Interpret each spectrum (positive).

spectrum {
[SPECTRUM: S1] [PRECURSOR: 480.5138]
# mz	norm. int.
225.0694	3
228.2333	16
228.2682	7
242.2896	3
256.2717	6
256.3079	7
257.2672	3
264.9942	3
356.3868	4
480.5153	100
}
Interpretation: Tentatively N-octadecyltetradecanamide, CCCCCCCCCCCCCCCCCCNC(=O)CCCCCCCCCCCCC or a related isomer (C32H65NO, [M+H]+). Retention time: 11.5 min.

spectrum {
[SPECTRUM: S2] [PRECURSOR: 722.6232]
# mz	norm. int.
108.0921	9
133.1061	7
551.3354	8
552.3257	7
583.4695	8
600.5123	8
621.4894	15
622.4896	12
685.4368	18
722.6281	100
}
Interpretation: Best ion formula, uncertain: C42H85NNaO6+. This ion alone may not settle the call. Retention time: 11.5 min.

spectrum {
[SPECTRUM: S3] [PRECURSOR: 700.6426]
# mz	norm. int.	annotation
252.2637	11
264.2661	39
265.2527	16	C18H33O+
282.2799	100	C18H36NO+
283.2845	16
300.2838	23	C22H36+•
340.2865	10	C20H38NO3+
561.4866	18
682.6323	34	C42H84NO5+ (H2O lost)
683.6324	17
}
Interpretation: Tentatively the lipid Cer 42:0;O5 (C42H85NO6, [M+H]+). Estimated probability 0.58. Retention time: 11.5 min.

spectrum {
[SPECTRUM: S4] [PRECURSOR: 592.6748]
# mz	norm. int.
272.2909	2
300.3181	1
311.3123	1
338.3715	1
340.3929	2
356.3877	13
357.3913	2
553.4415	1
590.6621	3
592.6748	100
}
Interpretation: Best ion formula, uncertain: C41H86N+. Retention time: 11.6 min.

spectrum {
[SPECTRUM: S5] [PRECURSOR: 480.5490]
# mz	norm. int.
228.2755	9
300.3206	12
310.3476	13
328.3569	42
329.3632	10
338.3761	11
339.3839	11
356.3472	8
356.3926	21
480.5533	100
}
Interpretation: Best ion formula, uncertain: C33H70N+. This scan alone may not settle the call. Retention time: 11.7 min.

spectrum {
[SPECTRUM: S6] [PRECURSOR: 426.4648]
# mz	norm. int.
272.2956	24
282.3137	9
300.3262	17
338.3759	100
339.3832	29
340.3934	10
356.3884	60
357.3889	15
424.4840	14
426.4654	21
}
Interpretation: Best ion formula, uncertain: C28H60NO+. Retention time: 11.9 min.

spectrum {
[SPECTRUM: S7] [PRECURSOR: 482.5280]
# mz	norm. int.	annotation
310.3424	7
328.3570	100	C21H46NO+
329.3605	22
330.3652	4
338.3720	7
356.3842	18
357.3896	5
480.5472	18
}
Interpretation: Composition C32H68NO+; not identified further. This scan alone may not settle the call. Estimated probability 0.97. Retention time: 11.9 min.

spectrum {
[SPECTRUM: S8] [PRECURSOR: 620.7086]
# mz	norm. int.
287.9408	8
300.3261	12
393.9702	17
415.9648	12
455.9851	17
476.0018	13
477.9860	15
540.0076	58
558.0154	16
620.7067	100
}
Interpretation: Likely inorganic or metal-containing ion. Estimated probability 0.80. Retention time: 11.9 min.

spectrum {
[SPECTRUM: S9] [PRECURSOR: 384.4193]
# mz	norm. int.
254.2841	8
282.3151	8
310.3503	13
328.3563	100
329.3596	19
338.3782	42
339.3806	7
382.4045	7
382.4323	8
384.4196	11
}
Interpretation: Mass differences fit C2H6O to 338.3782. Ranked ion formulas (unconfirmed): C25H54NO+ (score 0.71, explains 51%). The first would be C25H53NO as [M+H]+. Assuming C25H54NO+: fragment formulas: 338.3782 C23H48N+, 328.3563 C21H46NO+, 282.3151 C19H40N+, 254.2841 C17H36N+. Retention time: 12.1 min.

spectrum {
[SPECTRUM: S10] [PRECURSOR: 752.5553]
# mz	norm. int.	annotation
120.9672	26
145.9993	20	C2H6NNaO3P+
164.0093	99	C2H8NNaO4P+
589.5555	66
590.5576	29
611.5391	25	C39H72NaO3+
709.5111	100
710.5178	50
711.5220	12
752.5570	71
}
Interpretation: Composition C41H80NNaO7P+; not identified further. Likely class: Glycerophospholipids. Estimated probability 0.95. Retention time: 12.1 min.

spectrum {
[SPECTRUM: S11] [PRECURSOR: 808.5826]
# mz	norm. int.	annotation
146.9826	100	C2H5NaO4P+
208.0001	17
467.2540	7	C23H41NaO6P+
603.5366	26
604.5389	13
625.5164	53
626.5188	27
749.5086	37	C41H75NaO8P+ (C3H9N lost)
750.5128	15
808.5815	41	precursor
}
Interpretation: Composition C44H84NNaO8P+; not identified further. Likely class: Glycerophospholipids. Estimated probability 0.95. Retention time: 12.2 min.

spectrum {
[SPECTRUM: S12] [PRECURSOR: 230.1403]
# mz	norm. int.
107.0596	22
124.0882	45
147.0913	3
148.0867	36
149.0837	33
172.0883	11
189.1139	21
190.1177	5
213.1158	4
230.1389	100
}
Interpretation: Ranked ion formulas (unconfirmed): C12H16N5+ (score 0.88, explains 58%). Assuming C12H16N5+: main product ions: 189.1139 C10H13N4+, 172.0883 C10H10N3+, 149.0837 C7H9N4+, 148.0867 C8H10N3+, 147.0913 C9H11N2+, 124.0882 C6H10N3+. Retention time: 12.3 min.

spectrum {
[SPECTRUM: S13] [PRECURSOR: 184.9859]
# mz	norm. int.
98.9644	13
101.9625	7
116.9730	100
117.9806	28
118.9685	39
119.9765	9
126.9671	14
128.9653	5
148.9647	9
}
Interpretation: Likely inorganic or metal-containing ion. Estimated probability 0.80. Retention time: 12.4 min.

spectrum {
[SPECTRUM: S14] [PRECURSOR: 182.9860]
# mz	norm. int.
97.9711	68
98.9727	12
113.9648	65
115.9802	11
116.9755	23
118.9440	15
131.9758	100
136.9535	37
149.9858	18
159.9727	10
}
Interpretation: Likely inorganic or metal-containing ion. Estimated probability 0.80. Retention time: 12.6 min.

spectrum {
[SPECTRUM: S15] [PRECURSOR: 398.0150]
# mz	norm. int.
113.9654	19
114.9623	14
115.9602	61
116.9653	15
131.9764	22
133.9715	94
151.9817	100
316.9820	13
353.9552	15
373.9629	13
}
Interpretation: Likely inorganic or metal-containing ion. Estimated probability 0.80. Retention time: 12.9 min.

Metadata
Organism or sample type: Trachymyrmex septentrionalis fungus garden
Acquired on: maXis
Method: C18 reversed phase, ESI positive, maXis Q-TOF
Extract: dichloromethane:methanol 2:1
Material: fungus garden
Project: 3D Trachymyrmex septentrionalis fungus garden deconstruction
